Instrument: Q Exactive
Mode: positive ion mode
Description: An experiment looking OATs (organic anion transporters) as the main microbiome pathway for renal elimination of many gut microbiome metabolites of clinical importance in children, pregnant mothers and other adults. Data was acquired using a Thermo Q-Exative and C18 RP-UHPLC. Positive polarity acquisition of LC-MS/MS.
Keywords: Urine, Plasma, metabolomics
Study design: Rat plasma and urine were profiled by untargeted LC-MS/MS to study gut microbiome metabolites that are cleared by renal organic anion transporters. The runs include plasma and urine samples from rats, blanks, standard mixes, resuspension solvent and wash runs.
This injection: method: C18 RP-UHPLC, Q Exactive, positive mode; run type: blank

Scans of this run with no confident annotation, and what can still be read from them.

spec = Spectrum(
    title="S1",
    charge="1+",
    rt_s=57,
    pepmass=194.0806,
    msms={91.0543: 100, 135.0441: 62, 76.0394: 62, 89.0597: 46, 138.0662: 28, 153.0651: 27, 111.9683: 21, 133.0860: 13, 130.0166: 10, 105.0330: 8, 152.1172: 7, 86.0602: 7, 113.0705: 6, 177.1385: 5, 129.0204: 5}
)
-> Tentatively Phenylacetylglycine, O=C(O)CNC(=O)Cc1ccccc1 or a related isomer (C10H11NO3, [M+H]+).
Peak assignments: m/z 76.0394 C2H6NO2+ (loss of C8H6O); m/z 86.0602 C4H8NO+ (loss of C6H4O2); m/z 89.0597 C4H9O2+ (loss of C6H3NO); m/z 91.0543 C7H7+ (loss of C3H5NO3); m/z 105.0330 C7H5O+ (loss of C3H7NO2); m/z 135.0441 C8H7O2+ (loss of C2H5NO)
Candidates for C10H11NO3 [M+H]+, with the chance of each: Phenylacetylglycine, O=C(O)CNC(=O)Cc1ccccc1: 42%; none of these: 58%

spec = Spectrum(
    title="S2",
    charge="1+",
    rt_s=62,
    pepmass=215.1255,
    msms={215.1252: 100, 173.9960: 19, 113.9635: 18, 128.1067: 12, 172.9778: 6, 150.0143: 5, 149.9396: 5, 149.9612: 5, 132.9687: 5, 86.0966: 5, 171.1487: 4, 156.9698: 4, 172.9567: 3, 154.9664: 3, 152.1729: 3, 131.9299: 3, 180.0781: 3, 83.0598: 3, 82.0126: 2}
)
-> Unknown.

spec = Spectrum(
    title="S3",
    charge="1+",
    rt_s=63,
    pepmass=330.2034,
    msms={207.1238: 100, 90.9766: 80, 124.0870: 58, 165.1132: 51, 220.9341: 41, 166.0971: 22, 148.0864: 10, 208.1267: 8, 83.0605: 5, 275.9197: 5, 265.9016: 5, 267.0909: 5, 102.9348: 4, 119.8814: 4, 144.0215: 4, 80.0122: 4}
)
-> Unknown.

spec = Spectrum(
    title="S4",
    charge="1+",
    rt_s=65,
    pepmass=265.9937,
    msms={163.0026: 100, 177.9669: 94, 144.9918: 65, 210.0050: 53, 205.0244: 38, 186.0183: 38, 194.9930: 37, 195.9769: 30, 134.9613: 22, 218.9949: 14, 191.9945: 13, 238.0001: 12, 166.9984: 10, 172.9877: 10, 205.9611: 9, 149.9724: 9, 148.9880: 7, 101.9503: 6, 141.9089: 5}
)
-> Precursor loses CO to 238.0001, C2H2O3 to 191.9945.

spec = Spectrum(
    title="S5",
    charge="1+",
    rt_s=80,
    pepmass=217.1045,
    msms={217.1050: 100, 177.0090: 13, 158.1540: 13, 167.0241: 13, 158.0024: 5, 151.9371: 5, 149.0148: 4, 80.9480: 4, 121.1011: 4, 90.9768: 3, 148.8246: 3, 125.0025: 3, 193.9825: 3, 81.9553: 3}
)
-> No annotation.

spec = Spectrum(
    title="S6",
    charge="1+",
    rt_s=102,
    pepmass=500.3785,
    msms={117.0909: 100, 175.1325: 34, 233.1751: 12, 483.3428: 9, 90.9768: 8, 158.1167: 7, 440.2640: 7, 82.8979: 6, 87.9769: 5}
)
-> Likely PPG (8), CC(O)COC(C)COC(C)COC(C)COC(C)COC(C)COC(C)COC(C)CO (C24H50O9, [M+NH4]+). Class: Organooxygen compounds.
Peak assignments: m/z 117.0909 C6H13O2+; m/z 158.1167 C8H16NO2+; m/z 175.1325 C9H19O3+; m/z 233.1751 C12H25O4+
Candidates for C24H50O9 [M+NH4]+, with the chance of each: PPG (8), CC(O)COC(C)COC(C)COC(C)COC(C)COC(C)COC(C)COC(C)CO: 73%; OCCCOCCCOCCCOCCCOCCCOCCCOCCCOCCCO: 5%; CC(O)COC(C)COC(C)COC(C)COCC(C)OCC(C)OCC(C)OCC(C)O: 4%; none of these: 18%

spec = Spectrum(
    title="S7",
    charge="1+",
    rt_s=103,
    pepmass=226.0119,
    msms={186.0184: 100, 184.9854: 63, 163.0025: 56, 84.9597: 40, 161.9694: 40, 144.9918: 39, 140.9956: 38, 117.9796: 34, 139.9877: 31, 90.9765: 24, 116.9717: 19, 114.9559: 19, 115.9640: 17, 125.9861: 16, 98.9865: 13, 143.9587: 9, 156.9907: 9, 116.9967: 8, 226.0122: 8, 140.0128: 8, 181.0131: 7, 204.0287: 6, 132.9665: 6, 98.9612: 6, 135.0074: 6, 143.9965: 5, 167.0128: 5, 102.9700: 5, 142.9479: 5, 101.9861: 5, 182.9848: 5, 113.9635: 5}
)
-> Reads as inorganic or metal-containing ion. This scan alone may not settle the call.

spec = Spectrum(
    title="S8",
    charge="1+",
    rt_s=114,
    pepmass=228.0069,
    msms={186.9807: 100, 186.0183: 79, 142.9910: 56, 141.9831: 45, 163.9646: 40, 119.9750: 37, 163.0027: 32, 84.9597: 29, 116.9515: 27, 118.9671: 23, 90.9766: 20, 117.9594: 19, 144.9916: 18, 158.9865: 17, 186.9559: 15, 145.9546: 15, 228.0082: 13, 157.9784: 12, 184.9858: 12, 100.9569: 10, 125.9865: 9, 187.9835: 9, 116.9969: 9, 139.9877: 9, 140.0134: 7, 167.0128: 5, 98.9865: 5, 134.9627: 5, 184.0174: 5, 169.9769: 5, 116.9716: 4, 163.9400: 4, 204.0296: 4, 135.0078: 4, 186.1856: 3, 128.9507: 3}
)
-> Reads as inorganic or metal-containing ion.

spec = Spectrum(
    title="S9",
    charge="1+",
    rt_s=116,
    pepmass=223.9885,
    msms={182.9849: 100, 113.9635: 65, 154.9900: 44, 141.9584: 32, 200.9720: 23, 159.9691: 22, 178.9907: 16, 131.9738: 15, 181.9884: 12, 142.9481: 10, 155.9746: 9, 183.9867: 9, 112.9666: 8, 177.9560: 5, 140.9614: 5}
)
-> Reads as inorganic or metal-containing ion.

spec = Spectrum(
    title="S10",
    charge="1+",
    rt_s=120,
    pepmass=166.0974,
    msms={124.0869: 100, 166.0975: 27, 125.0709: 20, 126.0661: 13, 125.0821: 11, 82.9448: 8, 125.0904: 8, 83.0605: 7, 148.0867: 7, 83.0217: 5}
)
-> C8H12N3O+; most likely C8H11N3O as [M+H]+. No structure assigned.
Peak assignments: m/z 83.0605 C4H7N2+ (loss of C4H5NO); m/z 124.0869 C6H10N3+ (loss of C2H2O); m/z 125.0709 C6H9N2O+ (loss of C2H3N); m/z 126.0661 C5H8N3O+ (loss of C3H4); m/z 148.0867 C8H10N3+ (loss of H2O); m/z 166.0975 precursor
Candidates for C8H11N3O [M+H]+, with the chance of each: N-(2,5-dimethylpyrimidin-4-yl)acetamide, CC(=O)Nc1nc(C)ncc1C (in silico): 9%; CC(=O)Nc1cnc(C)nc1C (in silico): 4%; CC(=O)Nc1nc(C)cnc1C (in silico): 4%; none of these: 83%

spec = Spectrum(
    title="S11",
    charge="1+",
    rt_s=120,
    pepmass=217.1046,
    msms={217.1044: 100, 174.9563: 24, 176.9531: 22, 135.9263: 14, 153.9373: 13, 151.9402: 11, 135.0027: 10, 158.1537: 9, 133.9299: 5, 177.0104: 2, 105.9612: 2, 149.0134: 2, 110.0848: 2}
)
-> Reads as inorganic or metal-containing ion.

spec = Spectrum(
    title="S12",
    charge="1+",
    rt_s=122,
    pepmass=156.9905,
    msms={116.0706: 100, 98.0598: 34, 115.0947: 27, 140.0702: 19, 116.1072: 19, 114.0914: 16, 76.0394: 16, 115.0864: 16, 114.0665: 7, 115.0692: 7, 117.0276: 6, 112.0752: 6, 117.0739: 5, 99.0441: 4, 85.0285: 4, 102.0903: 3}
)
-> Unknown.

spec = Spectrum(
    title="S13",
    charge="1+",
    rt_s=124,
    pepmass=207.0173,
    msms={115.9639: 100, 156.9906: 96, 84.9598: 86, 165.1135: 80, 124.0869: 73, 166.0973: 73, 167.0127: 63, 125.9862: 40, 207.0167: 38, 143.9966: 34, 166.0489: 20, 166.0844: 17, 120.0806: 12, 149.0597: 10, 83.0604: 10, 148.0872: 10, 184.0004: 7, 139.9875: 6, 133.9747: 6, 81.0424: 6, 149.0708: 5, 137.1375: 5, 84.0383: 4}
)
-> No annotation.

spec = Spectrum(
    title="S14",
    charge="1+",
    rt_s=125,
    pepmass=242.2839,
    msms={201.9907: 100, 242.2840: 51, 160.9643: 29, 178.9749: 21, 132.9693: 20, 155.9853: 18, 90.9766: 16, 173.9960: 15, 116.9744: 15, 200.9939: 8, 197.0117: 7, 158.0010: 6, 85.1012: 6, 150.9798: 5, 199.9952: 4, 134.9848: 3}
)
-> Ion formula C16H36N+; adduct and structure open. Much of the strong signal is not assigned to this ion.

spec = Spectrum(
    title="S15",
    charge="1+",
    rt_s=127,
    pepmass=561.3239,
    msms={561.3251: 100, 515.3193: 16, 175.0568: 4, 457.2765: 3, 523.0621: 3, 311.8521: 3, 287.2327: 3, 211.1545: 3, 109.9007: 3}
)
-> Precursor loses CH2O2 to 515.3193.

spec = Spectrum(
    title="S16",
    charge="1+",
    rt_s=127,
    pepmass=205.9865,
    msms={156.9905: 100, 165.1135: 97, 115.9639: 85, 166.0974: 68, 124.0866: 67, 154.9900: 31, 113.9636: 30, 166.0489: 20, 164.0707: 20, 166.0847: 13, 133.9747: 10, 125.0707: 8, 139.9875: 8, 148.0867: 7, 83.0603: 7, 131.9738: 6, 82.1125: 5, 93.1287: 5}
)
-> No annotation.
